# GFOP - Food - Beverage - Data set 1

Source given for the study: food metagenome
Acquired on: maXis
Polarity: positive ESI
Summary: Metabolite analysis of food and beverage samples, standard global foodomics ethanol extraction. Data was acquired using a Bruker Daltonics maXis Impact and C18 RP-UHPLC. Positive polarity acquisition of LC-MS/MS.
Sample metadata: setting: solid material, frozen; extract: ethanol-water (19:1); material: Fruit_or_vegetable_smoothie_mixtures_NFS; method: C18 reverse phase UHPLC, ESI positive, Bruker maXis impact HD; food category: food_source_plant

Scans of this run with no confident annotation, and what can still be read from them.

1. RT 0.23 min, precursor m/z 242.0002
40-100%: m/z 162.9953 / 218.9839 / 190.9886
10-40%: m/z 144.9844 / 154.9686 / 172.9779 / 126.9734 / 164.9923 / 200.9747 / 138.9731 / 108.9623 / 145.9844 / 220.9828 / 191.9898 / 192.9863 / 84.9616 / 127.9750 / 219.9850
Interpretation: Reads as inorganic or metal-containing ion.

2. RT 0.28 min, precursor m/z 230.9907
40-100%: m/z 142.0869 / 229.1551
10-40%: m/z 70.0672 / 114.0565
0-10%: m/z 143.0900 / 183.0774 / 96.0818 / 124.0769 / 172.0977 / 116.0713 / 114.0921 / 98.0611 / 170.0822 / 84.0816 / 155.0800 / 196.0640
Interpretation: Composition C6H8KO7+; not identified further. Another ion of the same compound would help confirm this. Much of the strong signal is not assigned to this ion.

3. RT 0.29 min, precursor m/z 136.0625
40-100%: m/z 119.0357 [C5H3N4+] / 136.0627 [precursor]
10-40%: m/z 92.0266
0-10%: m/z 120.0375 / 109.0518 [C4H5N4+] / 68.9994 / 94.0414 / 93.0274
Interpretation: Composition C5H6N5+; not identified further. Class: Imidazopyrimidines. This scan alone may not settle the call.

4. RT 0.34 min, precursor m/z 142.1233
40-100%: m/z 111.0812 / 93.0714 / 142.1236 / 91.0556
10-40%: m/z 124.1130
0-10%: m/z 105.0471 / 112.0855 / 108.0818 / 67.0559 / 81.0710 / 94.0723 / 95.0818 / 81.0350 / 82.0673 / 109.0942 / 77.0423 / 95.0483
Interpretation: Composition C8H16NO+; not identified further. This scan alone may not settle the call.

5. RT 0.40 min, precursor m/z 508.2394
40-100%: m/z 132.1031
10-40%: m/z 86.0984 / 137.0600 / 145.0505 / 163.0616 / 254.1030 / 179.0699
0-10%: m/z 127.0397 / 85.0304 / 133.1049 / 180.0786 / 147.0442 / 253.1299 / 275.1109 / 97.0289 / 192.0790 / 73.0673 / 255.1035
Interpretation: Low-mass fragments fit 132.1031 C6H14NO2+, 127.0397 C6H7O3+.

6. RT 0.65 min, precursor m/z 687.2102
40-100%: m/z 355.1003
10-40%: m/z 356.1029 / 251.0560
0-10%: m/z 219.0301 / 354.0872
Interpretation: Formula candidates: C25H39N2O20+ (score 0.15, explains 100%).

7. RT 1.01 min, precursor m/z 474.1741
40-100%: m/z 345.1317 [C15H17N6O4+] / 327.1198
10-40%: m/z 346.1369 / 284.1144 / 259.1190
0-10%: m/z 328.1256 / 302.1233 / 132.0474 / 303.1246 / 285.1172 / 347.1335 / 242.1004
Interpretation: [M+H]+ of C20H23N7O7, probably Folinic acid, Nc1nc(=O)c2c([nH]1)NCC(CNc1ccc(C(=O)NC(CCC(=O)O)C(=O)O)cc1)N2C=O. Class: Carboxylic acids and derivatives.
Candidates for C20H23N7O7 [M+H]+, with the chance of each: Folinic acid, Nc1nc(=O)c2c([nH]1)NCC(CNc1ccc(C(=O)NC(CCC(=O)O)C(=O)O)cc1)N2C=O, p=75% | CN1C(=O)c2nc(N)nc(=O)n2CC1CNc1ccc(C(=O)NC(CCC(=O)O)C(=O)O)cc1, p=5% | 10-Formyltetrahydrofolate, Nc1nc2c(c(=O)[nH]1)NC(CN(C=O)c1ccc(C(=O)NC(CCC(=O)O)C(=O)O)cc1)CN2, p=3% | not listed, p=17%

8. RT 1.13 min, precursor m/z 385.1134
40-100%: m/z 260.0680 [C14H12O5+•] / 275.0911 [C15H15O5+] / 191.0710 [C11H11O3+] / 204.0421 [C11H8O4+•] / 219.0661 [C12H11O4+]
10-40%: m/z 187.0402 [C11H7O3+] / 215.0708 [C13H11O3+] / 243.0658 [C14H11O4+] / 245.0448 / 247.0965 [C14H15O4+] / 257.0814 [C15H13O4+] / 277.0712 [C14H13O6+] / 189.0565 / 131.0500 [C9H7O+] / 261.0721 / 197.0605 [C13H9O2+] / 229.0866 [C14H13O3+] / 242.0573 [C14H10O4+•]
Interpretation: Best ion formula, uncertain: C17H21O10+.

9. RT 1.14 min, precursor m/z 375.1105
40-100%: m/z 299.0910 / 329.1029 [C18H17O6+] / 311.0913 [C18H15O5+]
10-40%: m/z 315.0873 [C17H15O6+] / 137.0605 [C8H9O2+] / 211.0750 / 300.0956 / 240.0797 [C15H12O3+•] / 285.0773 [C16H13O5+] / 268.0703 / 283.0956 / 279.0671 [C17H11O4+] / 239.0715 [C15H11O3+] / 251.0710 [C16H11O3+]
0-10%: m/z 208.0521 / 212.0826 / 330.1109 / 316.0982
Interpretation: Ion C19H19O8+, likely [M+H]+ of C19H18O8; structure open.
Candidates for C19H18O8 [M+H]+, with the chance of each: COc1cc(C2Oc3c(OC)cc(C(=O)C(=O)O)cc3C2CO)ccc1O (in silico), p=16% | not listed, p=84%

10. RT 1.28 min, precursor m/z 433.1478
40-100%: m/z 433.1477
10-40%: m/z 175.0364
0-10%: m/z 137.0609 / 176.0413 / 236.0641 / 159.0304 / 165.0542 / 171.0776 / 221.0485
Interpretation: Low-mass fragments fit 137.0609 C8H9O2+.

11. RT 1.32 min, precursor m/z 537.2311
40-100%: m/z 277.1193 / 243.1095 / 169.0607 [C7H9N2O3+] / 186.0878 [C7H12N3O3+] / 231.1125 [C11H13N5O+•] / 198.0865
10-40%: m/z 276.1348 [C14H18N3O3+] / 166.0867 [C9H12NO2+] / 187.0725 / 101.0727 / 261.1188 / 120.0808 [C8H10N+] / 141.0652 / 372.1508 / 288.1331 / 132.0777 [C4H10N3O2+] / 278.1218 / 354.1429 [C14H20N5O6+]
Interpretation: Best ion formula, uncertain: C23H33N6O9+.

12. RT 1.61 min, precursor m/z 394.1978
40-100%: m/z 120.0818 [C8H10N+]
10-40%: m/z 219.1505 [C13H19N2O+] / 148.0607 [C5H10NO4+]
0-10%: m/z 121.0848 / 247.1314 / 72.0818 [C4H10N+] / 159.0871 / 242.0919 / 166.0886
Interpretation: Ion C19H28N3O6+, likely [M+H]+ of C19H27N3O6; structure open.
Candidates for C19H27N3O6 [M+H]+, with the chance of each: Phe-Val-Glu, CC(C)C(NC(=O)C(N)Cc1ccccc1)C(=O)NC(CCC(=O)O)C(=O)O, p=23% | Val-Phe-Glu, CC(C)C(N)C(=O)NC(Cc1ccccc1)C(=O)NC(CCC(=O)O)C(=O)O, p=5% | not listed, p=72%

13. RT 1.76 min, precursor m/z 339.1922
40-100%: m/z 177.0557 [C10H9O3+]
10-40%: m/z 145.0290 [C9H5O2+] / 251.0927 [C13H15O5+]
0-10%: m/z 117.0335 [C8H5O+] / 178.0592 / 163.0402 [C9H7O3+] / 245.0428 / 219.0673 / 146.0409 / 273.0779
Interpretation: Best ion formula, uncertain: C17H27N2O5+.

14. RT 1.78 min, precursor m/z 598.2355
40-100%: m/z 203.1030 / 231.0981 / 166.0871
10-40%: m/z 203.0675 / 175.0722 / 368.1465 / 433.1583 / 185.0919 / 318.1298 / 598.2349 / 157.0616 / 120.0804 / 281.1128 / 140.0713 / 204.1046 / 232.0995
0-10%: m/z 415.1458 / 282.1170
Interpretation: Low-mass fragments fit 157.0616 C6H9N2O3+, 140.0713 C7H10NO2+, 120.0804 C8H10N+.

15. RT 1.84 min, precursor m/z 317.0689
40-100%: m/z 147.0440 [C9H7O2+] / 179.0707 / 119.0490 [C8H7O+]
10-40%: m/z 148.0477 / 86.0985
0-10%: m/z 180.0736 / 120.0541 / 146.0612 / 188.0705 / 173.1321 / 151.0429 / 137.0585 / 116.0703
Interpretation: Best ion formula, uncertain: C16H13O7+.

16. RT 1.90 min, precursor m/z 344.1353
40-100%: m/z 147.0439 [C9H7O2+]
10-40%: m/z 165.0545 [C9H9O3+] / 119.0480
0-10%: m/z 148.0482 / 137.0611 [C8H9O2+] / 121.1048 / 123.1180 / 147.0158 / 98.9765 / 95.0885 / 267.0989 / 253.0920 / 149.0997
Interpretation: [M+NH4]+ of C15H18O8; a weak lead is Coumaroyl Hexoside, O=C(C=Cc1ccc(O)cc1)OC1OC(CO)C(O)C(O)C1O or something close to it. Class: Cinnamic acids and derivatives.
Candidates for C15H18O8 [M+NH4]+, with the chance of each: Coumaroyl Hexoside, O=C(C=Cc1ccc(O)cc1)OC1OC(CO)C(O)C(O)C1O, p=55% | O=C(C=Cc1ccccc1O)OC1OC(CO)C(O)C(O)C1O, p=5% | O=C(C=Cc1ccc(O)cc1)OCC1OC(O)C(O)C(O)C1O, p=4% | O=C(O)C=Cc1ccc(OC2OC(CO)C(O)C(O)C2O)cc1, p=4% | not listed, p=32%

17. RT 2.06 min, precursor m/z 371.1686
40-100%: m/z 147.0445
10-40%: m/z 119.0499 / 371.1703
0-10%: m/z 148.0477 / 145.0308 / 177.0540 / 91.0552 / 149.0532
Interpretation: Unassigned.

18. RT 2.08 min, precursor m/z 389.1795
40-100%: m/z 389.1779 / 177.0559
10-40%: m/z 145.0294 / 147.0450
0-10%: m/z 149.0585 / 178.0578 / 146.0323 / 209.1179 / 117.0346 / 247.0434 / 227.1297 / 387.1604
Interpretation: Formula candidates: C16H30NaO9+ (score 0.43, explains 81%).

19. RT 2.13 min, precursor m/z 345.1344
40-100%: m/z 137.0609 [C8H9O2+]
10-40%: m/z 179.0702 [C10H11O3+] / 255.0991 / 131.0496 [C9H7O+]
0-10%: m/z 138.0628 / 223.0744 / 195.0820 [C14H11O+] / 237.0908 [C16H13O2+] / 122.0367 / 151.0753 [C9H11O2+] / 147.0422 / 196.0856 / 253.0847 / 285.1118 [C17H17O4+] / 251.0701 [C16H11O3+] / 163.0771 / 233.0665 / 235.0748
Interpretation: Ion C19H21O6+, likely [M+H]+ of C19H20O6; structure open.

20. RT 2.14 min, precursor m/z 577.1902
40-100%: m/z 577.1899 [precursor]
10-40%: m/z 415.1369 [C20H24NaO8+]
0-10%: m/z 401.0959 / 417.1507 / 137.0582 [C6H10NaO2+]
Interpretation: Best ion formula, uncertain: C26H34NaO13+.
Candidates for C26H34O13 [M+Na]+, with the chance of each: COC(=O)C1=CCC(OC2OC(CO)C(O)C(O)C2O)C(CC=O)C1CC(=O)OCCc1ccc(O)c(O)c1, p=7% | COC(=O)C1=CCC(OC2OC(CO)C(O)C(O)C2O)C2(OC2C)C1CC(=O)OCCc1ccc(O)c(O)c1 (in silico), p=6% | not listed, p=87%

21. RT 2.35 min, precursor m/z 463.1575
40-100%: m/z 205.0480 [C9H10NaO4+] / 463.1576 [precursor]
10-40%: m/z 266.0750 / 206.0503 / 127.0405 [C6H7O3+]
0-10%: m/z 267.0816 / 145.0472 [C4H10NaO4+] / 99.0440 [C5H7O2+] / 151.0401 [C8H7O3+] / 223.0553
Interpretation: [M+Na]+ of C21H28O10; a weak lead is COc1cc(C(O)C(CO)Oc2c(OC)cc(C(O)C(O)CO)cc2OC)ccc1O or something close to it.
Candidates for C21H28O10 [M+Na]+, with the chance of each: COc1cc(C(O)C(CO)Oc2c(OC)cc(C(O)C(O)CO)cc2OC)ccc1O, p=35% | not listed, p=65%

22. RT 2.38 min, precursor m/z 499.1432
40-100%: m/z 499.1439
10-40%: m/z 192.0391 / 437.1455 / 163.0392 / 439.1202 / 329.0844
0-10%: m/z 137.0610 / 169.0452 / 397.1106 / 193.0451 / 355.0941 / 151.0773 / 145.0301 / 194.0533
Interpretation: Composition C20H28NaO13+; not identified further.

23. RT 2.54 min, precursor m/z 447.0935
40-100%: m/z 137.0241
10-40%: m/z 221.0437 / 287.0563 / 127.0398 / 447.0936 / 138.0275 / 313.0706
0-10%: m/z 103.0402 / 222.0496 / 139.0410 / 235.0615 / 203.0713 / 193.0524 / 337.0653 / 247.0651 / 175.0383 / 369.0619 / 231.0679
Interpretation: Low-mass fragments fit 127.0398 C6H7O3+, 103.0402 C4H7O3+.

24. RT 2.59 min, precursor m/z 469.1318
40-100%: m/z 469.1315 [precursor]
10-40%: m/z 407.1318 [C18H24NaO9+]
0-10%: m/z 329.0849 [C12H18NaO9+] / 325.0898 [C13H18NaO8+] / 408.1350 / 109.0297 [C6H5O2+] / 409.1086 / 359.0677 / 219.0200 / 451.1229 [C19H24NaO11+] / 401.0736 / 141.0540 / 237.0290 / 127.0393 [C6H7O3+] / 341.0562 / 261.0256 [C9H9O9+] / 103.0411 / 201.0089
Interpretation: Ion C19H26NaO12+, likely [M+Na]+ of C19H26O12; structure open.
Candidates for C19H26O12 [M+Na]+, with the chance of each: COc1cc(OC2OC(COC(=O)CC(C)(O)CC(=O)O)C(O)C(O)C2O)ccc1O, p=15% | not listed, p=85%

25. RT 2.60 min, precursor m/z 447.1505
40-100%: m/z 127.0396 [C6H7O3+] / 145.0498 [C6H9O4+] / 103.0404 [C4H7O3+]
10-40%: m/z 231.0651 [C13H11O4+] / 249.0750 / 109.0293 [C6H5O2+] / 207.0653 [C11H11O4+] / 177.0549 [C10H9O3+] / 99.0449 [C5H7O2+] / 203.0710 [C12H11O3+] / 169.0500 [C8H9O4+] / 85.0302 / 97.0299
0-10%: m/z 147.0447 [C9H7O2+] / 191.0713 [C11H11O3+] / 267.0854 / 187.0610 [C8H11O5+] / 128.0423
Interpretation: [M+H]+ of C19H26O12; a weak lead is COc1cc(OC2OC(COC(=O)CC(C)(O)CC(=O)O)C(O)C(O)C2O)ccc1O or something close to it.
Candidates for C19H26O12 [M+H]+, with the chance of each: COc1cc(OC2OC(COC(=O)CC(C)(O)CC(=O)O)C(O)C(O)C2O)ccc1O, p=23% | not listed, p=77%
